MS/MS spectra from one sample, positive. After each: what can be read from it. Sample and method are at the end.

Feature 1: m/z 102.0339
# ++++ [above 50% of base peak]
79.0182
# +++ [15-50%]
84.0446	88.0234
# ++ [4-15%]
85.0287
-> Formula: undetermined. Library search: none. Retention time: 3.4 min.

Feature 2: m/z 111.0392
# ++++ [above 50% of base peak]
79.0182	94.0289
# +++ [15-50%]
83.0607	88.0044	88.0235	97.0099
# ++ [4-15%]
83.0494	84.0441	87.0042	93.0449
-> Formula: undetermined. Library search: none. Retention time: 3.4 min.

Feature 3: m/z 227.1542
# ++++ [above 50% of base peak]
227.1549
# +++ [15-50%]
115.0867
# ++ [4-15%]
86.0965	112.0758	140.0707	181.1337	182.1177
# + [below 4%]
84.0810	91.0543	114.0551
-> Small ions: 91.0543 C7H7+. Formula: undetermined. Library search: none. Retention time: 2.5 min.

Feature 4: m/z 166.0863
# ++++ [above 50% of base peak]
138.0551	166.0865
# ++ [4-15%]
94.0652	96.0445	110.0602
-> [M+H]+ of C9H11NO2; best candidate, uncertain: benzocaine, CCOC(=O)c1ccc(N)cc1. Retention time: 2.9 min.
Annotated peaks: 166.0865 C9H12NO2+ precursor | 138.0551 C7H8NO2+ (C2H4 lost) | 110.0602 C6H8NO+ (C3H4O lost) | 96.0445 C5H6NO+ (C4H6O lost) | 94.0652 C6H8N+ (C3H4O2 lost)
Possible structures for C9H11NO2 [M+H]+ (probability): benzocaine, CCOC(=O)c1ccc(N)cc1: 67% | Ethyl 3-aminobenzoate, CCOC(=O)c1cccc(N)c1: 10% | other: 23%

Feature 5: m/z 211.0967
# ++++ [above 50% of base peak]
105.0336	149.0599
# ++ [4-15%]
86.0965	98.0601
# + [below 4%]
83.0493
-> [M+H]+ of C11H14O4, probably 2-(2-Hydroxyethoxy)ethyl benzoate, O=C(OCCOCCO)c1ccccc1. Likely class: Benzene and substituted derivatives. Retention time: 2.7 min.
Annotated peaks: 149.0599 C9H9O2+ (C2H6O2 lost) | 105.0336 C7H5O+ benzoyl
Possible structures for C11H14O4 [M+H]+ (probability): 2-(2-Hydroxyethoxy)ethyl benzoate, O=C(OCCOCCO)c1ccccc1: 75% | other: 25%

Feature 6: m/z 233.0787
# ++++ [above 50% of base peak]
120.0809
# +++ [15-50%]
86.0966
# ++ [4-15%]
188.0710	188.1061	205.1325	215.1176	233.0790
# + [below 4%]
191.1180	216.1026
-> Small ions: 86.0966 C5H12N+. Possible markers: 86.0966 (leucine or isoleucine immonium). Formula: undetermined. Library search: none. Retention time: 2.7 min.

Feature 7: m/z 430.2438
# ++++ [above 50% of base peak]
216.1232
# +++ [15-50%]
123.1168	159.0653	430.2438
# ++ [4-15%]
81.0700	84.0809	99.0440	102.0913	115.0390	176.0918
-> [M+H]+ of C21H35NO8, probably COC(=O)CCC(=O)OCCN1C(C)(C)CC(OC(=O)CCC(=O)OC)CC1(C)C. Retention time: 2.4 min.
Annotated peaks: 430.2438 C21H36NO8+ precursor | 216.1232 C10H18NO4+ | 176.0918 C7H14NO4+ | 159.0653 C7H11O4+ | 123.1168 C9H15+ | 115.0390 C5H7O3+ | 102.0913 C5H12NO+ | 99.0440 C5H7O2+ | 84.0809 C5H10N+ tetrahydropyridinium (piperidine type) | 81.0700 C6H9+
Possible structures for C21H35NO8 [M+H]+ (probability): COC(=O)CCC(=O)OCCN1C(C)(C)CC(OC(=O)CCC(=O)OC)CC1(C)C: 78% | other: 22%

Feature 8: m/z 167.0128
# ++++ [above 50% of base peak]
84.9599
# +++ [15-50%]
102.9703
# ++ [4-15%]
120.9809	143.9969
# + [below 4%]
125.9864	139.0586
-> Likely inorganic or metal-containing ion. Retention time: 2.9 min.

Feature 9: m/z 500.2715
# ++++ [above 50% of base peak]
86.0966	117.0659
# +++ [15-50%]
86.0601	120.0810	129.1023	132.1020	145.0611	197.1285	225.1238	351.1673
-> Tentative composition C22H38N5O8+. Retention time: 2.6 min.
Annotated peaks: 351.1673 C16H23N4O5+ | 225.1238 C11H17N2O3+ | 197.1285 C10H17N2O2+ | 145.0611 C5H9N2O3+ | 132.1020 C6H14NO2+ | 129.1023 C6H13N2O+ | 120.0810 C8H10N+ | 117.0659 C4H9N2O2+ | 86.0966 C5H12N+ | 86.0601 C4H8NO+

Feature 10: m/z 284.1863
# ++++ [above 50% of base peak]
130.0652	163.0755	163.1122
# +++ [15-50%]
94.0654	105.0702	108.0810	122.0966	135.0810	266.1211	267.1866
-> Tentative composition C15H26NO4+. A better scan would help confirm this. Retention time: 3.5 min.
Annotated peaks: 163.1122 C11H15O+ | 135.0810 C9H11O+ | 130.0652 C9H8N+ | 122.0966 C8H12N+ | 108.0810 C7H10N+ | 105.0702 C8H9+ | 94.0654 C6H8N+

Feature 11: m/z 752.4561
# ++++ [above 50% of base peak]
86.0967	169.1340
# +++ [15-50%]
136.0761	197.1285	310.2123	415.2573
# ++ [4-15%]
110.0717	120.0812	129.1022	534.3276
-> Small ions: 169.1340 C9H17N2O+, 136.0761 C8H10NO+, 120.0812 C8H10N+, 86.0967 C5H12N+. Possible markers: 136.0761 (tyrosine immonium), 86.0967 (leucine or isoleucine immonium). Formula: undetermined. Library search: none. Retention time: 3.1 min.

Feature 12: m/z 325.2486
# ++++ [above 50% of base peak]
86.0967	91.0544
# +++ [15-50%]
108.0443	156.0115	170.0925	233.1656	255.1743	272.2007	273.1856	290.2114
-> Losses from the precursor: H2O + NH3 to 290.2114. Small ions: 91.0544 C7H7+, 86.0967 C5H12N+. Possible markers: 91.0544 (benzyl or tropylium), 86.0967 (leucine or isoleucine immonium). Formula: undetermined. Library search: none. Retention time: 3.3 min.

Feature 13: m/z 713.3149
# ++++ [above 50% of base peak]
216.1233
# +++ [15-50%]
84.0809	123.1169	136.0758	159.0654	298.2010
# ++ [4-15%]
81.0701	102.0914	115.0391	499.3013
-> Likely formula C34H44N6O11 ([M+H]+, ion C34H45N6O11+). Retention time: 2.4 min.
Annotated peaks: 298.2010 C16H28NO4+ | 216.1233 C10H18NO4+ | 159.0654 C7H11O4+ | 136.0758 C8H10NO+ | 123.1169 C9H15+ | 115.0391 C5H7O3+ | 102.0914 C5H12NO+ | 84.0809 C5H10N+ | 81.0701 C6H9+
Possible structures for C34H44N6O11 [M+H]+ (probability): CC(C)CC(NC(=O)C1CCC(=O)N1)C(=O)NC(CO)C(=O)NC(Cc1ccc(O)cc1)C(=O)NCC(=O)NC(Cc1ccc(O)cc1)C(=O)O (in silico): 14% | CCC(C)C(NC(=O)C1CCC(=O)N1)C(=O)NC(CO)C(=O)NC(Cc1ccc(O)cc1)C(=O)NCC(=O)NC(Cc1ccc(O)cc1)C(=O)O (in silico): 4% | other: 82%

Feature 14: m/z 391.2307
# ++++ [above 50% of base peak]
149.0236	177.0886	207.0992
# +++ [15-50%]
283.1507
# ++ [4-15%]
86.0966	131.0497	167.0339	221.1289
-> [M+H]+ of C15H30N6O6, probably Hexa(methoxymethyl)melamine, COCN(COC)c1nc(N(COC)COC)nc(N(COC)COC)n1. Retention time: 3.3 min.
Annotated peaks: 221.1289 C12H17N2O2+ | 207.0992 C8H11N6O+ | 177.0886 C7H9N6+ | 167.0339 C8H7O4+ | 149.0236 C8H5O3+ | 131.0497 C9H7O+ | 86.0966 C5H12N+
Possible structures for C15H30N6O6 [M+H]+ (probability): Hexa(methoxymethyl)melamine, COCN(COC)c1nc(N(COC)COC)nc(N(COC)COC)n1: 78% | other: 22%

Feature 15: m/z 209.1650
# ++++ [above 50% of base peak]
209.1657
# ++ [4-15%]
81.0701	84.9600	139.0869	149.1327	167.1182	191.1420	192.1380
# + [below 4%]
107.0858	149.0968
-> Likely formula C12H20N2O ([M+H]+, ion C12H21N2O+). Retention time: 3.5 min.
Annotated peaks: 209.1657 C12H21N2O+ precursor | 192.1380 C12H18NO+ (NH3 lost) | 167.1182 C9H15N2O+ (C3H6 lost) | 149.1327 C11H17+ (CH4N2O lost) | 149.0968 C10H13O+ (C2H8N2 lost) | 139.0869 C7H11N2O+ (C5H10 lost) | 107.0858 C8H11+ | 81.0701 C6H9+

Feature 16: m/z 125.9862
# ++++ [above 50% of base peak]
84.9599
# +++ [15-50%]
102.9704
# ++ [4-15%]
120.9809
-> Probably not a sample metabolite as such: calcium adduct ion, CaC3H4NO2+. Retention time: 2.8 min.

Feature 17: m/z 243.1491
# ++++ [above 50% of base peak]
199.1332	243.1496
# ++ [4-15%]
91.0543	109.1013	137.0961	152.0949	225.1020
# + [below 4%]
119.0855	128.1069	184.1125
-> Likely formula C15H18N2O ([M+H]+, ion C15H19N2O+). Retention time: 3.0 min.

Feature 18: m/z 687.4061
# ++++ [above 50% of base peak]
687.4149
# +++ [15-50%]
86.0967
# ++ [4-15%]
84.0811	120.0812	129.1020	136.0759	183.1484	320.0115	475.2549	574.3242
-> Small ions: 136.0759 C8H10NO+, 120.0812 C8H10N+, 86.0967 C5H12N+, 84.0811 C5H10N+. Possible markers: 136.0759 (tyrosine immonium), 120.0812 (phenylalanine immonium), 86.0967 (leucine or isoleucine immonium). Formula: undetermined. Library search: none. Retention time: 3.4 min.

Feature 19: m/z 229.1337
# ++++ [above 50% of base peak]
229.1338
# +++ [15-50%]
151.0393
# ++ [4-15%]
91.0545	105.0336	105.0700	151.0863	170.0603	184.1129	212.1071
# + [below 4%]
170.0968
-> Likely formula C14H16N2O ([M+H]+, ion C14H17N2O+). Retention time: 3.3 min.
Annotated peaks: 229.1338 C14H17N2O+ precursor | 212.1071 C14H14NO+ (NH3 lost) | 184.1129 C13H14N+ (CH3NO lost) | 170.0968 C12H12N+ (C2H5NO lost) | 170.0603 C11H8NO+ (C3H9N lost) | 151.0863 C8H11N2O+ (C6H6 lost) | 105.0700 C8H9+ | 105.0336 C7H5O+ | 91.0545 C7H7+

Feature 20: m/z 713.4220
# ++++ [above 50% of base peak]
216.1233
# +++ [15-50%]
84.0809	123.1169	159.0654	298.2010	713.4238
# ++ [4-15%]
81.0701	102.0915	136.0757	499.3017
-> Tentative composition C36H61N2O12+. Retention time: 2.5 min.
Annotated peaks: 713.4238 C36H61N2O12+ precursor | 499.3017 C25H43N2O8+ | 298.2010 C16H28NO4+ | 216.1233 C10H18NO4+ | 159.0654 C7H11O4+ | 136.0757 C8H10NO+ | 123.1169 C9H15+ | 102.0915 C5H12NO+ | 84.0809 C5H10N+ | 81.0701 C6H9+

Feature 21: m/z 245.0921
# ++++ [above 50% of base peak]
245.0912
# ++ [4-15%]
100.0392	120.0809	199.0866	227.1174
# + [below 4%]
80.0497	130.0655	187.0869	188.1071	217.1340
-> Tentative composition C13H13N2O3+. Retention time: 2.9 min.
Annotated peaks: 245.0912 C13H13N2O3+ precursor | 199.0866 C12H11N2O+ (CH2O2 lost) | 187.0869 C11H11N2O+ (C2H2O2 lost) | 130.0655 C9H8N+ | 120.0809 C8H10N+ | 100.0392 C4H6NO2+ | 80.0497 C5H6N+

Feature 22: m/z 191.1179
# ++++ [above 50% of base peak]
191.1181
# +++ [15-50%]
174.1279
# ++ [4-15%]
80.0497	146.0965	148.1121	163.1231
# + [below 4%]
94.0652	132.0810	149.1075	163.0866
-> Tentative composition C11H15N2O+. Retention time: 2.4 min.
Annotated peaks: 191.1181 C11H15N2O+ precursor | 163.1231 C10H15N2+ (CO lost) | 163.0866 C9H11N2O+ (C2H4 lost) | 149.1075 C9H13N2+ (C2H2O lost) | 148.1121 C10H14N+ (HNCO lost) | 146.0965 C10H12N+ (CH3NO lost) | 132.0810 C9H10N+ (C2H5NO lost) | 94.0652 C6H8N+ (C5H7NO lost) | 80.0497 C5H6N+

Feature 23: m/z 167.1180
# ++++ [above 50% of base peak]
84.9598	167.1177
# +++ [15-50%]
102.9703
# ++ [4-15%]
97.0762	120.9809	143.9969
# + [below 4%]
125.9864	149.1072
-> Tentative composition C9H15N2O+. A better scan would help confirm this. Much of the strong signal is not assigned to this ion. Retention time: 2.8 min.

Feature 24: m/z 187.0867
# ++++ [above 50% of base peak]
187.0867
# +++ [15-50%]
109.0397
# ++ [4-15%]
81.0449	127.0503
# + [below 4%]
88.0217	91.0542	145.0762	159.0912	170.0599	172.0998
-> Likely formula C11H10N2O ([M+H]+, ion C11H11N2O+). Retention time: 2.3 min.
Annotated peaks: 187.0867 C11H11N2O+ precursor | 170.0599 C11H8NO+ (NH3 lost) | 159.0912 C10H11N2+ (CO lost) | 145.0762 C9H9N2+ (C2H2O lost) | 109.0397 C5H5N2O+ (C6H6 lost) | 91.0542 C7H7+ (C4H4N2O lost) | 81.0449 C4H5N2+

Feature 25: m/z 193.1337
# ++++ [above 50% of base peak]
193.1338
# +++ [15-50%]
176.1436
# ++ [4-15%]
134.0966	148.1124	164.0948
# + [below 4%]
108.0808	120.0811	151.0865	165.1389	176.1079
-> Likely formula C11H16N2O ([M+H]+, ion C11H17N2O+). Retention time: 2.6 min.
Annotated peaks: 193.1338 C11H17N2O+ precursor | 176.1079 C11H14NO+ (NH3 lost) | 165.1389 C10H17N2+ (CO lost) | 164.0948 C9H12N2O+• | 151.0865 C8H11N2O+ (C3H6 lost) | 148.1124 C10H14N+ (CH3NO lost) | 134.0966 C9H12N+ (C2H5NO lost) | 120.0811 C8H10N+ (C3H7NO lost) | 108.0808 C7H10N+ (C4H7NO lost)

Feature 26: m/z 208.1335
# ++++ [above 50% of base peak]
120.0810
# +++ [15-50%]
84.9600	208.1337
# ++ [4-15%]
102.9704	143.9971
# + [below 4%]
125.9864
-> Tentative composition C12H18NO2+. Retention time: 3.3 min.
Annotated peaks: 208.1337 C12H18NO2+ precursor | 120.0810 C8H10N+ (C4H8O2 lost)

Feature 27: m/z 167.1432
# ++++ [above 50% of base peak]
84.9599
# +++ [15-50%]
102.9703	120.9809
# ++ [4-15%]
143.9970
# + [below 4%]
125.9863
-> The ion is C11H19O+. A better scan would help confirm this. Much of the strong signal is not assigned to this ion. Retention time: 3.0 min.

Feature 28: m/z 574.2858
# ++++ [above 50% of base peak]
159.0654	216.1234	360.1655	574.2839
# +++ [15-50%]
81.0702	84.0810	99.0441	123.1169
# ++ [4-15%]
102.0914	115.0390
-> Tentative composition C27H44NO12+. Retention time: 2.9 min.
Annotated peaks: 574.2839 C27H44NO12+ precursor | 360.1655 C16H26NO8+ | 216.1234 C10H18NO4+ | 159.0654 C7H11O4+ | 123.1169 C9H15+ | 115.0390 C5H7O3+ | 102.0914 C5H12NO+ | 99.0441 C5H7O2+ | 84.0810 C5H10N+ | 81.0702 C6H9+

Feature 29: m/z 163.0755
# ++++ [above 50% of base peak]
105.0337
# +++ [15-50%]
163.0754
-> Likely formula C10H10O2 ([M+H]+, ion C10H11O2+). Retention time: 3.3 min.
Annotated peaks: 163.0754 C10H11O2+ precursor | 105.0337 C7H5O+ (C3H6O lost)
Possible structures for C10H10O2 [M+H]+ (probability): Allyl benzoate, C=CCOC(=O)c1ccccc1: 35% | Benzoylacetone, CC(=O)CC(=O)c1ccccc1: 14% | 1-(7-methoxycyclohepta-1,3,4,6-tetraen-1-yl)ethanone, COC1=CC=C=CC=C1C(C)=O: 13% | other: 38%

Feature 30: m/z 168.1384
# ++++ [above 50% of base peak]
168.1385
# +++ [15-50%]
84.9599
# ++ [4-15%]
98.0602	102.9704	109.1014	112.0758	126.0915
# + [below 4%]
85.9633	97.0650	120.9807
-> The ion is C10H18NO+. A better scan would help confirm this. Retention time: 3.1 min.
Annotated peaks: 168.1385 C10H18NO+ precursor | 126.0915 C7H12NO+ (C3H6 lost) | 112.0758 C6H10NO+ (C4H8 lost) | 109.1014 C8H13+ (C2H5NO lost) | 98.0602 C5H8NO+ (C5H10 lost) | 97.0650 C6H9O+ (C4H9N lost)

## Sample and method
Species: Homo sapiens
Instrument: Q Exactive
Study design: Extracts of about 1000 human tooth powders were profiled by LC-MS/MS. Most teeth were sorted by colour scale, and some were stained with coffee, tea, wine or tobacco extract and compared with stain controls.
Material: tooth powder
Extract: methanol-water (1:1)
Method: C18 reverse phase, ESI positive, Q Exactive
Clinical group: no disease reported
Project: phase2 1000 teeth
Keywords: Teeth, Stains
